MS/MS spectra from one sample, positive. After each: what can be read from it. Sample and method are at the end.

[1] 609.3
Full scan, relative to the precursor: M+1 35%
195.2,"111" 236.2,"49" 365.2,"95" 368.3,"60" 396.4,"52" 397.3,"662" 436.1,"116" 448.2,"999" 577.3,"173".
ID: Ion formula probably C33H41N2O9+. The call may need more than this one scan. Observed at 69 s. CE 35.
Possible structures for C33H40N2O9 [M+H]+ (probability): Reserpine, COC(=O)C1C2CC3c4[nH]c5cc(OC)ccc5c4CCN3CC2CC(OC(=O)c2cc(OC)c(OC)c(OC)c2)C1OC 0.51 | Methoserpidine, COC(=O)C1C2CC3c4[nH]c5ccc(OC)cc5c4CCN3CC2CC(OC(=O)c2cc(OC)c(OC)c(OC)c2)C1OC 0.06 | something else 0.43

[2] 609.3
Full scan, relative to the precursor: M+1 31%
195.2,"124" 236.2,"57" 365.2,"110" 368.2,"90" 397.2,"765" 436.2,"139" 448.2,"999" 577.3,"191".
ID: Tentatively Reserpine, COC(=O)C1C2CC3c4[nH]c5cc(OC)ccc5c4CCN3CC2CC(OC(=O)c2cc(OC)c(OC)c(OC)c2)C1OC or a related isomer (C33H40N2O9, [M+H]+). The call may need more than this one scan. Observed at 99 s. CE 35.
Possible structures for C33H40N2O9 [M+H]+ (probability): Reserpine, COC(=O)C1C2CC3c4[nH]c5cc(OC)ccc5c4CCN3CC2CC(OC(=O)c2cc(OC)c(OC)c(OC)c2)C1OC 0.44 | Methoserpidine, COC(=O)C1C2CC3c4[nH]c5ccc(OC)cc5c4CCN3CC2CC(OC(=O)c2cc(OC)c(OC)c(OC)c2)C1OC 0.05 | something else 0.51

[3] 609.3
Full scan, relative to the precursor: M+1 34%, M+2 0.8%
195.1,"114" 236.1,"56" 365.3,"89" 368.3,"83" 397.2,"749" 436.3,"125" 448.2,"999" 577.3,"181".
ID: Tentatively Reserpine, COC(=O)C1C2CC3c4[nH]c5cc(OC)ccc5c4CCN3CC2CC(OC(=O)c2cc(OC)c(OC)c(OC)c2)C1OC (C33H40N2O9, [M+H]+). The call may need more than this one scan. Observed at 203 s. CE 35.
Possible structures for C33H40N2O9 [M+H]+ (probability): Reserpine, COC(=O)C1C2CC3c4[nH]c5cc(OC)ccc5c4CCN3CC2CC(OC(=O)c2cc(OC)c(OC)c(OC)c2)C1OC 0.51 | Methoserpidine, COC(=O)C1C2CC3c4[nH]c5ccc(OC)cc5c4CCN3CC2CC(OC(=O)c2cc(OC)c(OC)c(OC)c2)C1OC 0.07 | something else 0.42

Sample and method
Species named by the depositors: Jatropha curcas
Mass spectrometer: LTQ-FT (Thermo Fisher Scientific)
This injection: isolate: KDRI2022_MSR1_SSP003; tissue: leaf; organism: Jatropha curcas
Dataset: Jatropha curcas leaf metabolite analysis
